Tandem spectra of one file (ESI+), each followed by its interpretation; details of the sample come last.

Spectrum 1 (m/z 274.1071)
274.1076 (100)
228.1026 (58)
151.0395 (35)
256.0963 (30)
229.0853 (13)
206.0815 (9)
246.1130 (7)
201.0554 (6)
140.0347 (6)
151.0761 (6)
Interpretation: Likely formula C15H15NO4 ([M+H]+, ion C15H16NO4+). Confidence 0.82. It comes off at 608 s.
Annotated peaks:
- m/z 274.1076 precursor
- m/z 246.1130 C14H16NO3+ (loss of CO)
- m/z 228.1026 C14H14NO2+ (loss of CH2O2)
- m/z 206.0815 C11H12NO3+ (loss of C4H4O)
- m/z 201.0554 C12H9O3+ (loss of C3H7NO)
- m/z 151.0761 C9H11O2+
- m/z 151.0395 C8H7O3+
- m/z 140.0347 C6H6NO3+

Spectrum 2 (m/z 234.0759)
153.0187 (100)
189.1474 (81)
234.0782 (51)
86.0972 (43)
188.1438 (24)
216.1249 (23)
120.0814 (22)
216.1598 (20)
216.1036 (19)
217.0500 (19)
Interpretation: Best ion formula, uncertain: C12H12NO4+. It comes off at 609 s.

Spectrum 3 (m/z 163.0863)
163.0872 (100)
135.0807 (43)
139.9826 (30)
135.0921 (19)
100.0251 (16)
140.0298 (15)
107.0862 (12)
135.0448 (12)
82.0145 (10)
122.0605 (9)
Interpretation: Best ion formula, uncertain: C9H11N2O+. It comes off at 609 s.

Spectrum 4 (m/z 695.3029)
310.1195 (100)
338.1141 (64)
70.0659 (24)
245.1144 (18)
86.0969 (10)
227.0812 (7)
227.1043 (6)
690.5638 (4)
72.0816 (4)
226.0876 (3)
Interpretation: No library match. No formula scored well. By mass alone: 86.0969 C5H12N+, 70.0659 C4H8N+. Commonly read as 70.0659 (proline immonium), though other structures fit. It comes off at 609 s.

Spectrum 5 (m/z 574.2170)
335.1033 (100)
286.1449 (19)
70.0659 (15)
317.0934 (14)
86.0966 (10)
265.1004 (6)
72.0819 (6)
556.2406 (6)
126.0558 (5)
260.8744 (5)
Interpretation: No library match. Formula candidates: C27H38NNaO9P+ (score 0.23, explains 81%). By mass alone: 126.0558 C6H8NO2+, 86.0966 C5H12N+, 70.0659 C4H8N+. Commonly read as 70.0659 (proline immonium), though other structures fit. It comes off at 610 s.

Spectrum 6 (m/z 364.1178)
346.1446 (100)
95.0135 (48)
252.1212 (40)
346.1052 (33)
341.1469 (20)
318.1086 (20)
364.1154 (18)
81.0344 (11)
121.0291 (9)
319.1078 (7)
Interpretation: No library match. No formula scored well. By mass alone: 95.0135 C5H3O2+, 81.0344 C5H5O+. It comes off at 611 s.

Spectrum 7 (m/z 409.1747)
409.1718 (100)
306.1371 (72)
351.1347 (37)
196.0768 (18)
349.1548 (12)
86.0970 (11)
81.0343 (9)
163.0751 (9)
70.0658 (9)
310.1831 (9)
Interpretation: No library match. No formula scored well. Neutral losses: C2H4O2 to 349.1548. By mass alone: 86.0970 C5H12N+, 81.0343 C5H5O+, 70.0658 C4H8N+. Commonly read as 86.0970 (leucine or isoleucine immonium), though other structures fit. It comes off at 611 s.

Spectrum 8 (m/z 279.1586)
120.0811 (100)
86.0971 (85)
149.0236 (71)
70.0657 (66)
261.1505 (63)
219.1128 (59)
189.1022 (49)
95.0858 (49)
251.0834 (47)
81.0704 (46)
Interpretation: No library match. No formula scored well. Neutral losses: H2O to 261.1505. By mass alone: 120.0811 C8H10N+, 95.0858 C7H11+, 86.0971 C5H12N+, 81.0704 C6H9+, 70.0657 C4H8N+. Commonly read as 120.0811 (phenylalanine immonium), 86.0971 (leucine or isoleucine immonium), 70.0657 (proline immonium), though other structures fit. It comes off at 611 s.

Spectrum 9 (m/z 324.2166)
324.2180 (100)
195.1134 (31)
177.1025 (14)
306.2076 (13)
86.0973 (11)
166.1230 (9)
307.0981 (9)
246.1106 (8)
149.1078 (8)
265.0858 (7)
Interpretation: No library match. No formula scored well. Neutral losses: H2O to 306.2076. By mass alone: 149.1078 C9H13N2+, 86.0973 C5H12N+. Commonly read as 86.0973 (leucine or isoleucine immonium), though other structures fit. It comes off at 612 s.

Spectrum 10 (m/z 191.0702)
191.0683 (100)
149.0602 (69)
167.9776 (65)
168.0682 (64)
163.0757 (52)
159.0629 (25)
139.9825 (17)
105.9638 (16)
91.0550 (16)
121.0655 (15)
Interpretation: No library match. No formula scored well. Neutral losses: CO to 163.0757, C2H2O to 149.0602. By mass alone: 121.0655 C8H9O+, 91.0550 C7H7+. Commonly read as 91.0550 (benzyl or tropylium), though other structures fit. It comes off at 612 s.

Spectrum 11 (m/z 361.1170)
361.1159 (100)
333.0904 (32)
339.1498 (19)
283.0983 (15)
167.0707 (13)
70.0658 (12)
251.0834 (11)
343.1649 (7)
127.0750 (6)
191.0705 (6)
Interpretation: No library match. No formula scored well. By mass alone: 70.0658 C4H8N+. Commonly read as 70.0658 (proline immonium), though other structures fit. It comes off at 613 s.

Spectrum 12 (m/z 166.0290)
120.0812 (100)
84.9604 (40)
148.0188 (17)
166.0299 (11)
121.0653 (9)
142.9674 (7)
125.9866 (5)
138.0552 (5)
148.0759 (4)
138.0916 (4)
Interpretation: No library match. No formula scored well. Neutral losses: H2O to 148.0188. It comes off at 613 s.

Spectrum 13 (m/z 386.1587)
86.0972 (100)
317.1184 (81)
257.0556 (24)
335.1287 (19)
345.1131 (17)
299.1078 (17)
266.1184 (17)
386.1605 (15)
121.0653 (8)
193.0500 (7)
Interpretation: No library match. Formula candidates: C21H24NO6+ (score 0.18, explains 68%). By mass alone: 121.0653 C8H9O+, 86.0972 C5H12N+. Commonly read as 86.0972 (leucine or isoleucine immonium), though other structures fit. It comes off at 613 s.

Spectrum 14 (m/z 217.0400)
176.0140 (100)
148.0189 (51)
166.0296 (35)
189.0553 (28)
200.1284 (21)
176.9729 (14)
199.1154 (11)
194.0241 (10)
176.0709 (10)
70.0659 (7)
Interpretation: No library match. No formula scored well. By mass alone: 70.0659 C4H8N+. It comes off at 614 s.

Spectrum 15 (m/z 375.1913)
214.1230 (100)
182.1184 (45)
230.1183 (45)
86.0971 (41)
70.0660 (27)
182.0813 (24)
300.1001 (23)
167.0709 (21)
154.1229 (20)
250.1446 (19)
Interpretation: Likely formula C20H26N2O5 ([M+H]+, ion C20H27N2O5+). Confidence 0.85. It comes off at 615 s.
Annotated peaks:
- m/z 300.1001 C17H16O5+•
- m/z 250.1446 C14H20NO3+
- m/z 230.1183 C14H16NO2+
- m/z 214.1230 C14H16NO+
- m/z 182.1184 C10H16NO2+
- m/z 182.0813 C9H12NO3+
- m/z 167.0709 C9H11O3+
- m/z 154.1229 C9H16NO+
- m/z 86.0971 C5H12N+
- m/z 70.0660 C4H8N+

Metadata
Source given for the study: cereal vinegar sediment (food)
Acquired on: Q Exactive HF-X
This injection: extract: 80% methanol; method: positive mode, HSS T3, Q Exactive HF-X; material: cereal vinegar sediment
Project: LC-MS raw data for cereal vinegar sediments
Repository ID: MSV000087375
